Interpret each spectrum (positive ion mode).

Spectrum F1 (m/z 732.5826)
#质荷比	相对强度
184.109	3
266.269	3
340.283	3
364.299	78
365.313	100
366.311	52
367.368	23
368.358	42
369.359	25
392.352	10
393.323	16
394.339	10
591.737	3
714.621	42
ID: Tentative composition C41H81NO7P+. What was isolated is the M+2 isotope of that ion. Retention 23.1 min.

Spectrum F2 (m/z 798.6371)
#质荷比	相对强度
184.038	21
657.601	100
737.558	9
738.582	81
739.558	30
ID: Tentatively the lipid PC O-38:3 (C46H88NO7P, [M+H]+). A better scan would help confirm this. (p = 0.66). Retention 23.2 min.
Peaks: 738.582: C43H81NO6P+; 184.038: C4H11NO5P+

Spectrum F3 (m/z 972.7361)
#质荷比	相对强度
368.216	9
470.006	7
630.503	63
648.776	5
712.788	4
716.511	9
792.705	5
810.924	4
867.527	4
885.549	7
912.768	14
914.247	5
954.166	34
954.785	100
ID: Tentative composition C54H102NO13+. A better scan would help confirm this. Retention 23.2 min.

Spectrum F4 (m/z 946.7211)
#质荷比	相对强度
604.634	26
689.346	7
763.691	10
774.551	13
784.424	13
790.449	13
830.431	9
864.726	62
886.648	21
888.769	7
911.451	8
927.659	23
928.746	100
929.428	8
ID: Tentative composition C52H100NO13+. A better scan would help confirm this. Retention 23.3 min.

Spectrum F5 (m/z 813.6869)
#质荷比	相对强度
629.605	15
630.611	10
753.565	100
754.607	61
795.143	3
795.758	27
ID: Tentative composition C47H94N2O6P+. A better scan would help confirm this. Some main peaks are unassigned, so the spectrum may be mixed. Retention 23.3 min.

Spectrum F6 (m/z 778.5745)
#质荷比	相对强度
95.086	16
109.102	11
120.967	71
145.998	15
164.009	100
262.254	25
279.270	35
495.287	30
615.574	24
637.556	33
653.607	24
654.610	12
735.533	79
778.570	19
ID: C43H82NNaO7P+; most likely C43H82NO7P as [M+Na]+. No structure assigned. Class: Glycerophospholipids. (p = 0.78). Retention 23.3 min.
Peaks: 778.570: precursor; 735.533: C41H77NaO7P+; 615.574: C41H75O3+; 495.287: C25H45NaO6P+; 279.270: C19H35O+; 262.254: C18H32N+; 164.009: C2H8NNaO4P+; 145.998: C2H6NNaO3P+; 109.102: C8H13+; 95.086: C7H11+

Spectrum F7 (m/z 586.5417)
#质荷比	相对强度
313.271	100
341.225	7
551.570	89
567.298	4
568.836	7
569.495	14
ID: Ion formula C35H72NO5+; adduct and structure open. A better scan would help confirm this. Some main peaks are unassigned, so the spectrum may be mixed. Retention 23.4 min.

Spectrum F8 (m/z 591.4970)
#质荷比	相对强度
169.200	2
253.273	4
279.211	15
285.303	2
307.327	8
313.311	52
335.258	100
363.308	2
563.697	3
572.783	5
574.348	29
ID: Tentative composition C35H68NaO5+. Another ion of the same compound would help confirm this. Retention 23.4 min.

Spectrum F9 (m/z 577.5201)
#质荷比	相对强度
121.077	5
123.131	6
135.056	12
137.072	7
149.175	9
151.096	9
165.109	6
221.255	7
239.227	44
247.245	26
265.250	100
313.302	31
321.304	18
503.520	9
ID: Ion formula C37H69O4+; adduct and structure open. A better scan would help confirm this. Some main peaks are unassigned, so the spectrum may be mixed. Retention 23.4 min.

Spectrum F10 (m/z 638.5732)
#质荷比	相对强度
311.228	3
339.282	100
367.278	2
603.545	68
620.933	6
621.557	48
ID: Tentative composition C39H76NO5+. Some main peaks are unassigned, so the spectrum may be mixed. Retention 23.5 min.

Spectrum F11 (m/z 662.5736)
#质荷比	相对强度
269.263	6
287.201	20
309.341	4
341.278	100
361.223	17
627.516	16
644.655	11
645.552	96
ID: Tentative composition C41H76NO5+. A better scan would help confirm this. Retention 23.5 min.

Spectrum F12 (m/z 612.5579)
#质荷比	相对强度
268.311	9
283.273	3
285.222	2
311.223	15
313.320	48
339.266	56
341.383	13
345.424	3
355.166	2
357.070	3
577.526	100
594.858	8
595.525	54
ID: Tentative composition C37H74NO5+. Retention 23.6 min.

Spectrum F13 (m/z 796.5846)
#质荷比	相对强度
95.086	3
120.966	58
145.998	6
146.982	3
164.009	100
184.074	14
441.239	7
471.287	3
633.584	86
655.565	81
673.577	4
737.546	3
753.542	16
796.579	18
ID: Tentative composition C43H84NNaO8P+. Class: Glycerophospholipids. (p = 0.71). Retention 23.6 min.
Peaks: 796.579: precursor; 753.542: C41H79NaO8P+; 655.565: C41H76NaO4+; 633.584: C41H77O4+; 441.239: C21H39NaO6P+; 164.009: C2H8NNaO4P+; 145.998: C2H6NNaO3P+

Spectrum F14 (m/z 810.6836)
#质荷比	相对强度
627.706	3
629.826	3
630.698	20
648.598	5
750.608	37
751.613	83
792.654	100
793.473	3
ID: Tentative composition C48H92NO8+. A better scan would help confirm this. Retention 23.6 min.

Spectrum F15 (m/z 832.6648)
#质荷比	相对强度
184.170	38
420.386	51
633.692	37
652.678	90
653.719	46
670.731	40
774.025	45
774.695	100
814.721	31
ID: Tentative composition C48H91NNaO8+. Another ion of the same compound would help confirm this. Retention 23.6 min.

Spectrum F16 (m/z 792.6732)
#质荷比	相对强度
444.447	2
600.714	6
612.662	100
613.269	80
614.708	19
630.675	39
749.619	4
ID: Ion formula C48H90NO7+; adduct and structure open. A better scan would help confirm this. Retention 23.6 min.

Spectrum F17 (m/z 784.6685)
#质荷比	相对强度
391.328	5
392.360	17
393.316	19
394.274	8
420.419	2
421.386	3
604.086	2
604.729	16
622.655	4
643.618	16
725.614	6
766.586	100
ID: Tentative composition C46H90NO8+. Some main peaks are unassigned, so the spectrum may be mixed. Retention 23.7 min.

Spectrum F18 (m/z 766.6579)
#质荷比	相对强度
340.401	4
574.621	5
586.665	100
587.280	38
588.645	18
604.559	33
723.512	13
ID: Ion formula C46H88NO7+; adduct and structure open. A better scan would help confirm this. Retention 23.7 min.

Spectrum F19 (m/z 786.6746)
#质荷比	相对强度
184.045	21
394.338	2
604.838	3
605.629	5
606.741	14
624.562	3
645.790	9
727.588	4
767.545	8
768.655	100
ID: Tentative composition C46H90NO8+. What was isolated is the M+2 isotope of that ion. Retention 23.7 min.

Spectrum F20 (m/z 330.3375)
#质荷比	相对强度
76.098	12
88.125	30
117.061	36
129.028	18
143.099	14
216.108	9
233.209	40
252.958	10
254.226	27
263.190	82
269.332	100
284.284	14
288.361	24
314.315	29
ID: Ion formula C20H44NO2+; adduct and structure open. Some main peaks are unassigned, so the spectrum may be mixed. Retention 23.8 min.

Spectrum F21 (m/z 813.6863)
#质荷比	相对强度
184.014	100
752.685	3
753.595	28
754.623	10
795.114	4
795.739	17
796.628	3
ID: Probably SM 42:2;O2, C47H93N2O6P, as [M+H]+. A better scan would help confirm this. (p = 0.80). Retention 23.8 min.

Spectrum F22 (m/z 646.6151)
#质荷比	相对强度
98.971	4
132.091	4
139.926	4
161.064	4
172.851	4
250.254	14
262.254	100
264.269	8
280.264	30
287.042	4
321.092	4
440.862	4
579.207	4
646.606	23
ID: C42H80NO3+; most likely C42H79NO3 as [M+H]+. No structure assigned. A better scan would help confirm this. (p = 0.88). Retention 23.8 min.
Peaks: 280.264: C18H34NO+; 264.269: C18H34N+; 262.254: C18H32N+; 250.254: C17H32N+

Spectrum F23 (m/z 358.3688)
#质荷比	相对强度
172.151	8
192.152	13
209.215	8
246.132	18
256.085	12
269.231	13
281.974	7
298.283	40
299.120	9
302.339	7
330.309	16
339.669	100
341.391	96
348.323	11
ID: Tentative composition C22H48NO2+. Some main peaks are unassigned, so the spectrum may be mixed. Retention 23.8 min.

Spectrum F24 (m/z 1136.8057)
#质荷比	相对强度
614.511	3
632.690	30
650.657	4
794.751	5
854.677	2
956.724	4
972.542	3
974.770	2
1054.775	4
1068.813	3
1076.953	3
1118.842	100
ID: Tentative composition C60H114NO18+. A better scan would help confirm this. Some main peaks are unassigned, so the spectrum may be mixed. Retention 23.9 min.

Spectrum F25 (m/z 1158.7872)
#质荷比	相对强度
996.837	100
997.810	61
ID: Tentative composition C60H113NNaO18+. Another ion of the same compound would help confirm this. Retention 23.9 min.

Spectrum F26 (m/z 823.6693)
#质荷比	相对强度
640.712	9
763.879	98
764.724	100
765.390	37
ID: Ion formula C46H93N2NaO6P+; adduct and structure open. A better scan would help confirm this. Some main peaks are unassigned, so the spectrum may be mixed. Retention 24.0 min.

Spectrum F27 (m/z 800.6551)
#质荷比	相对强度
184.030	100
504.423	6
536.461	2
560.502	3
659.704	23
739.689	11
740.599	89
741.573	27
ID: Probably PC O-38:2, C46H90NO7P, as [M+H]+. A better scan would help confirm this. (p = 0.89). Retention 24.0 min.
Peaks: 740.599: C43H83NO6P+; 184.030: C8H9O3P+•

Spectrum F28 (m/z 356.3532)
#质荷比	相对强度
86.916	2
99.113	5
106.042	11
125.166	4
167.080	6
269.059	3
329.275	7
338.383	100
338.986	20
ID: Tentative composition C22H46NO2+. Some main peaks are unassigned, so the spectrum may be mixed. Retention 24.0 min.

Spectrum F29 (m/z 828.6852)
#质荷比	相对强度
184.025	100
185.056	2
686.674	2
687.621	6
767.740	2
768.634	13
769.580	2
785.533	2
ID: Tentative composition C48H95NO7P+. A better scan would help confirm this. Retention 24.1 min.

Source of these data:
Source: Homo sapiens
Instrument: LTQ Orbitrap Velos
Preparation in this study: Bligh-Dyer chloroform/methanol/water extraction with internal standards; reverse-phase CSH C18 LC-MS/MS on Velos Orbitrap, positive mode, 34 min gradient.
Strain: HEK293T
Treatment: viral protein orf9c plasmid
Material: cells
Time: 48 h
Study: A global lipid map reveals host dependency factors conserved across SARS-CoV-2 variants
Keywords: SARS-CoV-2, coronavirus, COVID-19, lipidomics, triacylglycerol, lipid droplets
